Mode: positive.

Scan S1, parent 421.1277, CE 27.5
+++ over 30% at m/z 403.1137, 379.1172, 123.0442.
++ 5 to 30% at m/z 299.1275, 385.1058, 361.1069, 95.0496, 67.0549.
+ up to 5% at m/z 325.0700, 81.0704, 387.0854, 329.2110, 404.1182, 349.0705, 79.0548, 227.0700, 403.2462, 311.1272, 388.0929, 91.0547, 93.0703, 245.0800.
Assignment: C24H21O7+; most likely C24H20O7 as [M+H]+. No structure assigned.

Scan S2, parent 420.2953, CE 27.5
+++ over 30% at m/z 269.1746, 81.0705 [C6H9+], 67.0550 [C5H7+], 93.0704 [C7H9+], 275.2004 [C18H27O2+], 349.2370 [C21H33O4+ loss of H9NO3], 79.0549 [C6H7+].
++ 5 to 30% at m/z 107.0859 [C8H11+], 91.0547 [C7H7+], 95.0860 [C7H11+], 105.0702 [C8H9+], 159.1168 [C12H15+], 177.1274 [C12H17O+], 69.0706 [C5H9+], 133.1012 [C10H13+], 149.1323 [C11H17+], 121.1013 [C9H13+], 55.0551 [C4H7+], 367.2481 [C21H35O5+ loss of 2 H2O + NH3], 119.0856 [C9H11+], 83.0860 [C6H11+], 109.1015 [C8H13+].
Assignment: C21H42NO7+; most likely C21H38O7 as [M+NH4]+. No structure assigned. Confidence 0.81.

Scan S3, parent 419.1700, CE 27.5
+++ over 30% at m/z 167.0703 [C9H11O3+], 330.1092 [C18H18O6+•], 315.0861 [C17H15O6+], 257.0808 [C15H13O4+], 269.0807 [C16H13O4+].
++ 5 to 30% at m/z 153.0183 [C7H5O4+], 81.0705 [C6H9+], 107.0495 [C7H7O+], 95.0859 [C7H11+], 383.1487 [C22H23O6+ loss of 2 H2O], 109.1015 [C8H13+], 105.0702 [C8H9+], 195.0284 [C9H7O5+], 79.0549 [C6H7+], 93.0702 [C7H9+], 181.0500 [C9H9O4+], 131.0492 [C9H7O+], 69.0343 [C4H5O+], 107.0857 [C8H11+], 401.1617, 119.0859 [C9H11+], 209.0808 [C11H13O4+].
Assignment: Likely syringaresinol, COc1cc(C2OCC3C(c4cc(OC)c(O)c(OC)c4)OCC23)cc(OC)c1O or a close isomer (C22H26O8, [M+H]+). Confidence 0.74.
Possible structures for C22H26O8 [M+H]+ (probability): syringaresinol, COc1cc(C2OCC3C(c4cc(OC)c(O)c(OC)c4)OCC23)cc(OC)c1O, p=0.46; something else, p=0.54

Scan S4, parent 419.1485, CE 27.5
+++ over 30% at m/z 419.1484 [precursor], 404.1251 [C24H20O6+•].
+ up to 5% at m/z 285.1117 [C17H17O4+], 255.1018 [C16H15O3+], 376.1312, 81.0706 [C6H9+], 401.1371 [C25H21O5+ loss of H2O], 405.1284, 95.0859 [C7H11+], 93.0704 [C7H9+], 105.0702 [C8H9+], 348.0627, 67.0548, 333.0754, 363.0856, 225.0914, 253.0863, 119.0856, 273.1120, 305.0815, 107.0858, 215.0341.
Assignment: C25H23O6+; most likely C25H22O6 as [M+H]+. No structure assigned. Confidence 0.89.

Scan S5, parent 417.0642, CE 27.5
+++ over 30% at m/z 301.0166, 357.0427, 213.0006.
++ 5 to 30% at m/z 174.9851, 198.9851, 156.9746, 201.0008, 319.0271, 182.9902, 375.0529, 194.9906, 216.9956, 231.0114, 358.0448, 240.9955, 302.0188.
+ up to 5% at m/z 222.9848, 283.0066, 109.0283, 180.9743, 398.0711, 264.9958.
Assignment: Neutral losses: C2H4O2 to 357.0427. Candidate ion formulas, none certain: C14H18NaO13+ 0.28. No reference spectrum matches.

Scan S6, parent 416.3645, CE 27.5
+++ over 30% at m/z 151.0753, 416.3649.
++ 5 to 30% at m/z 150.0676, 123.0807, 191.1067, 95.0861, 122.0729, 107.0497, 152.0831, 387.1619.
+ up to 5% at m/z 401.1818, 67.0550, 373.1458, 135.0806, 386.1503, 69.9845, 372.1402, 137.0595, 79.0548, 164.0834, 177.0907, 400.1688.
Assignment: Low-mass fragments fit 123.0807 C8H11O+, 107.0497 C7H7O+, 95.0861 C7H11+. Formula: undetermined. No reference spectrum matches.

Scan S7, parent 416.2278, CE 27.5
+++ over 30% at m/z 254.1750 [C14H24NO3+], 182.1176 [C10H16NO2+].
++ 5 to 30% at m/z 194.1176 [C11H16NO2+], 212.1281 [C11H18NO3+], 236.1643 [C14H22NO2+], 164.1071 [C10H14NO+], 416.2281 [precursor], 127.0391 [C6H7O3+], 85.0290 [C4H5O2+], 111.0443 [C6H7O2+], 93.0705 [C7H9+].
+ up to 5% at m/z 70.0658 [C4H8N+], 80.0501 [C5H6N+], 218.1539 [C14H20NO+], 72.0815 [C4H10N+], 91.0546, 97.0289, 122.0966, 176.1067, 69.0343, 86.0970, 134.0962.
Assignment: C20H34NO8+; most likely C20H33NO8 as [M+H]+. No structure assigned. Confidence 0.81.

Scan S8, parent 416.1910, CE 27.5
+++ over 30% at m/z 72.0815 [C4H10N+], 167.0703 [C9H11O3+], 211.0966 [C11H15O4+], 254.1388 [C13H20NO4+], 85.0290 [C4H5O2+], 161.0594 [C10H9O2+], 147.0437 [C9H7O2+], 127.0390 [C6H7O3+], 70.0659 [C4H8N+], 110.0240 [C5H4NO2+], 193.0859 [C11H13O3+], 97.0288 [C5H5O2+].
++ 5 to 30% at m/z 69.0342 [C4H5O+], 105.0704 [C8H9+], 84.0814 [C5H10N+], 149.0596 [C9H9O2+], 121.0283 [C7H5O2+], 398.1777, 86.0969 [C5H12N+], 237.1111, 133.0652 [C9H9O+], 181.0857 [C10H13O3+].
Assignment: Best ion formula, uncertain: C19H30NO9+. Confidence 0.78.

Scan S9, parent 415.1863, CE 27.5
+++ over 30% at m/z 72.0815 [C4H10N+], 110.0239 [C5H4NO2+], 415.1848 [precursor], 152.0705 [C8H10NO2+], 169.0972 [C8H13N2O2+].
++ 5 to 30% at m/z 170.0811 [C8H12NO3+], 397.1755 [C22H25N2O5+ loss of H2O], 97.0288 [C5H5O2+], 127.0391 [C6H7O3+], 107.0495 [C7H7O+], 121.0286 [C7H5O2+], 147.0440 [C9H7O2+], 98.0605 [C5H8NO+], 70.0659 [C4H8N+], 85.0289 [C4H5O2+], 115.0870 [C5H11N2O+], 398.1591 [C22H24NO6+ loss of NH3], 55.0550 [C4H7+].
+ up to 5% at m/z 109.0286 [C6H5O2+], 128.0342 [C5H6NO3+], 84.0815, 163.0391.
Assignment: C22H27N2O6+; most likely C22H26N2O6 as [M+H]+. No structure assigned. Confidence 0.80.
Possible structures for C22H26N2O6 [M+H]+ (probability): NCCCCNC(=O)C1C(c2ccc(O)cc2)C(C(=O)O)C1c1ccc(O)c(O)c1 (in silico), p=0.13; something else, p=0.87

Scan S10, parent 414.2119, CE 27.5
+++ over 30% at m/z 252.1594 [C14H22NO3+], 234.1488 [C14H20NO2+], 180.1019 [C10H14NO2+], 127.0391 [C6H7O3+].
++ 5 to 30% at m/z 85.0290 [C4H5O2+], 72.0815 [C4H10N+], 84.0814 [C5H10N+], 82.0658 [C5H8N+], 110.0968 [C7H12N+], 125.0599 [C7H9O2+], 147.0441 [C9H7O2+], 71.0499 [C4H7O+], 163.0388 [C9H7O3+], 97.0653 [C6H9O+], 70.0660 [C4H8N+], 55.0551 [C4H7+], 86.0970 [C5H12N+], 192.1021 [C11H14NO2+], 414.2122 [precursor], 253.1626.
+ up to 5% at m/z 164.1073 [C10H14NO+], 97.0290 [C5H5O2+].
Assignment: C20H32NO8+; most likely C20H31NO8 as [M+H]+. No structure assigned. Confidence 0.83.

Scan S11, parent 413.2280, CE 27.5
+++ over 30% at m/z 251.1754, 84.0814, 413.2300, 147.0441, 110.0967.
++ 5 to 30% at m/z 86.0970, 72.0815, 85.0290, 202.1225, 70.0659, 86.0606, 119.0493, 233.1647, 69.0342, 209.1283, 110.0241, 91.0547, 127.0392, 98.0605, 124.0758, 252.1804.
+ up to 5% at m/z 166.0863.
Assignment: Neutral losses: C6H10O5 to 251.1754. Low-mass fragments fit 127.0392 C6H7O3+, 124.0758 C7H10NO+, 110.0967 C7H12N+, 110.0241 C5H4NO2+, 98.0605 C5H8NO+, 91.0547 C7H7+, 86.0970 C5H12N+, 86.0606 C4H8NO+, 85.0290 C4H5O2+, 84.0814 C5H10N+. Candidate ion formulas, none certain: C20H33N2O7+ 0.39. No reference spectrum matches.

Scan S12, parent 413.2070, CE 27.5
+++ over 30% at m/z 413.2065 [precursor], 86.0970 [C5H12N+], 110.0239 [C5H4NO2+], 183.1128 [C9H15N2O2+], 166.0863 [C9H12NO2+].
++ 5 to 30% at m/z 147.0440 [C9H7O2+], 163.0389 [C9H7O3+], 69.0706 [C5H9+], 72.0815 [C4H10N+], 119.0494 [C8H7O+], 85.0290 [C4H5O2+], 395.1978 [C23H27N2O4+ loss of H2O], 84.0814 [C5H10N+], 251.1751 [C14H23N2O2+], 103.1233 [C5H15N2+], 91.0547 [C7H7+], 107.0494 [C7H7O+], 220.1333 [C13H18NO2+], 98.0604 [C5H8NO+], 70.0658 [C4H8N+], 145.0647 [C10H9O+], 97.0289 [C5H5O2+].
Assignment: Best ion formula, uncertain: C23H29N2O5+. Confidence 0.63.

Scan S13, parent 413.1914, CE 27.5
+++ over 30% at m/z 163.0389 [C9H7O3+], 84.0814 [C5H10N+].
++ 5 to 30% at m/z 413.1910 [precursor], 147.0440 [C9H7O2+], 72.0815 [C4H10N+], 135.0440 [C8H7O2+], 251.1385 [C13H19N2O3+], 145.0284 [C9H5O2+], 233.1646 [C14H21N2O+], 251.1747 [C14H23N2O2+], 242.1519, 234.1123 [C13H16NO3+].
+ up to 5% at m/z 117.0338 [C8H5O+], 86.0970 [C5H12N+], 85.0290, 89.1078, 89.0393, 119.0494, 148.0473, 202.1224, 70.0658, 164.1073.
Assignment: C19H29N2O8+; most likely C19H28N2O8 as [M+H]+. No structure assigned. Likely class: Organooxygen compounds. Confidence 0.89.
Possible structures for C19H28N2O8 [M+H]+ (probability): N-caffeoylputrescine glycoside, NCCCCNC(=O)C=Cc1ccc(O)c(OC2OC(CO)C(O)C(O)C2O)c1, p=0.55; NCCCCNC(=O)C=Cc1ccc(OC2OC(CO)C(O)C(O)C2O)c(O)c1 (in silico), p=0.05; something else, p=0.40

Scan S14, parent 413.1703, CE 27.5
+++ over 30% at m/z 72.0815 [C4H10N+], 115.0868 [C5H11N2O+], 279.0650 [C17H11O4+], 395.1596 [C22H23N2O5+ loss of H2O], 98.0605 [C5H8NO+], 378.1332 [C22H20NO5+ loss of H2O + NH3].
++ 5 to 30% at m/z 413.1672 [precursor], 235.0751 [C16H11O2+], 187.0386 [C11H7O3+], 253.0858 [C16H13O3+], 207.0805 [C15H11O+], 55.0551 [C4H7+], 89.1079 [C4H13N2+], 107.0494 [C7H7O+], 281.0807 [C17H13O4+], 263.0704 [C17H11O3+], 233.0596 [C16H9O2+], 396.1429, 147.0437 [C9H7O2+], 352.1538 [C21H22NO4+ loss of CH3NO2], 175.0392 [C10H7O3+], 369.1805 [C21H25N2O4+ loss of CO2].
Assignment: C22H25N2O6+; most likely C22H24N2O6 as [M+H]+. No structure assigned. Confidence 0.75.

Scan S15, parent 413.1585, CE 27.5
+++ over 30% at m/z 339.0860 [C19H15O6+ loss of C4H10O], 413.1588 [precursor], 324.0624 [C18H12O6+•], 357.0966 [C19H17O7+ loss of C4H8].
++ 5 to 30% at m/z 216.0757, 395.1534.
+ up to 5% at m/z 311.0544, 325.0682, 296.0670, 340.0892, 295.0599, 267.0661, 81.0692, 95.0846, 147.0439, 323.0535, 395.1104, 151.0752, 91.0534, 109.1000, 209.0445, 268.0739.
Assignment: C23H25O7+; most likely C23H24O7 as [M+H]+. No structure assigned. Confidence 0.86.

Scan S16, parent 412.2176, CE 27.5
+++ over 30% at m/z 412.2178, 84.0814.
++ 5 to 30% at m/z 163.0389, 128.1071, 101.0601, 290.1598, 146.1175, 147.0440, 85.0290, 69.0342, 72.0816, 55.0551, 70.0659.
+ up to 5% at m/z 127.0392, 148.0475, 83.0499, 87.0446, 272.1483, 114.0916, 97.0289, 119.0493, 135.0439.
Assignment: Low-mass fragments fit 146.1175 C7H16NO2+, 128.1071 C7H14NO+, 127.0392 C6H7O3+, 114.0916 C6H12NO+, 101.0601 C5H9O2+, 97.0289 C5H5O2+, 87.0446 C4H7O2+, 85.0290 C4H5O2+, 84.0814 C5H10N+. Formula: undetermined. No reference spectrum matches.

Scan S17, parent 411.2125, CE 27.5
+++ over 30% at m/z 147.0440 [C9H7O2+], 411.2101 [precursor].
++ 5 to 30% at m/z 119.0493 [C8H7O+], 249.1601 [C14H21N2O2+].
+ up to 5% at m/z 91.0548 [C7H7+], 86.0970 [C5H12N+], 72.0815, 103.1233, 148.0472, 112.0760, 258.1338, 276.1440, 98.0969.
Assignment: Best ion formula, uncertain: C20H31N2O7+. Confidence 0.70.

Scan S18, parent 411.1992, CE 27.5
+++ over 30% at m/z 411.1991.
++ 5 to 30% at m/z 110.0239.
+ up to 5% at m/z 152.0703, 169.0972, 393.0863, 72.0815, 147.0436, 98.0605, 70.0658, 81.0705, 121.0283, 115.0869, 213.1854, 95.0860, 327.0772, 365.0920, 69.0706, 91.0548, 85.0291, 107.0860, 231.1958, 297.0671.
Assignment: Low-mass fragments fit 169.0972 C8H13N2O2+, 115.0869 C5H11N2O+, 110.0239 C5H4NO2+, 107.0860 C8H11+, 98.0605 C5H8NO+, 95.0860 C7H11+, 91.0548 C7H7+, 85.0291 C4H5O2+, 81.0705 C6H9+, 72.0815 C4H10N+. Candidate ion formulas, none certain: C17H27N6O6+ 0.13. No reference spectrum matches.

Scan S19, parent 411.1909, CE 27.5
+++ over 30% at m/z 110.0239 [C5H4NO2+], 152.0705 [C8H10NO2+], 169.0971 [C8H13N2O2+], 411.1913 [precursor].
++ 5 to 30% at m/z 72.0815 [C4H10N+].
+ up to 5% at m/z 82.0293, 98.0241, 177.0546, 394.1653, 145.0283, 55.0550, 147.0440, 111.0278, 243.1018, 175.0749, 153.0731.
Assignment: C23H27N2O5+; most likely C23H26N2O5 as [M+H]+. No structure assigned. Confidence 0.84.

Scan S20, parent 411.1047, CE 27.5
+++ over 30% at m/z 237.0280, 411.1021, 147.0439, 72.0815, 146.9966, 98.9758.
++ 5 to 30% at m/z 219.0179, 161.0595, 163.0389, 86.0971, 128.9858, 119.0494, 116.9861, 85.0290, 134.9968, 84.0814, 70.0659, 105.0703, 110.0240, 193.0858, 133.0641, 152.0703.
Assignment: Low-mass fragments fit 110.0240 C5H4NO2+, 105.0703 C8H9+, 86.0971 C5H12N+, 85.0290 C4H5O2+, 84.0814 C5H10N+. Formula: undetermined. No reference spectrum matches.

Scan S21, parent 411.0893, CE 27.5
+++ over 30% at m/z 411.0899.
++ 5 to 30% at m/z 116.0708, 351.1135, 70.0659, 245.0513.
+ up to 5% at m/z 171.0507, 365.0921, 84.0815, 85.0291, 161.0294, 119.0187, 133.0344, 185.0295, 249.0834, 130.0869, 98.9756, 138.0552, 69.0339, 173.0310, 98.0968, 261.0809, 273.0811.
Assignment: Low-mass fragments fit 138.0552 C7H8NO2+, 130.0869 C6H12NO2+, 116.0708 C5H10NO2+, 98.0968 C6H12N+, 85.0291 C4H5O2+, 69.0339 C4H5O+. Formula: undetermined. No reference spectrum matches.

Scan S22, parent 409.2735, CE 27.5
+++ over 30% at m/z 105.0702 [C8H9+], 409.2730 [precursor], 221.1534 [C14H21O2+], 119.0857 [C9H11+], 93.0703 [C7H9+], 95.0496 [C6H7O+], 145.1011 [C11H13+], 81.0705 [C6H9+], 91.0547 [C7H7+], 95.0860 [C7H11+], 147.1168 [C11H15+], 107.0859 [C8H11+], 165.0910 [C10H13O2+], 131.0856 [C10H11+], 157.1012 [C12H13+], 121.1013 [C9H13+].
++ 5 to 30% at m/z 109.1015 [C8H13+], 67.0551 [C5H7+], 151.0754 [C9H11O2+], 79.0549 [C6H7+], 133.1012 [C10H13+], 143.0855 [C11H11+].
Assignment: C27H37O3+; most likely C27H36O3 as [M+H]+. No structure assigned. Confidence 0.81.
Possible structures for C27H36O3 [M+H]+ (probability): Apo-10'-violaxanthal, CC(C=CC=O)=CC=CC=C(C)C=CC=C(C)C=CC12OC1(C)CC(O)CC2(C)C, p=0.23; CC(C=CC=O)=CC=CC=C(C)C=CC=C(C)C1C=C2C(C)(C)CC(O)CC2(C)O1 (in silico), p=0.05; CC(=O)CCCC(C)(C)C(=O)C=CC(C)=CC=CC(C)=CC=CC=C(C)C=CC=O, p=0.03; something else, p=0.69

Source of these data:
Study organism: Ormosia hosiei
Instrument: Q Exactive
Dataset: Reference metabolome of Ormosia hosiei, several tissues, redundant spectra removed
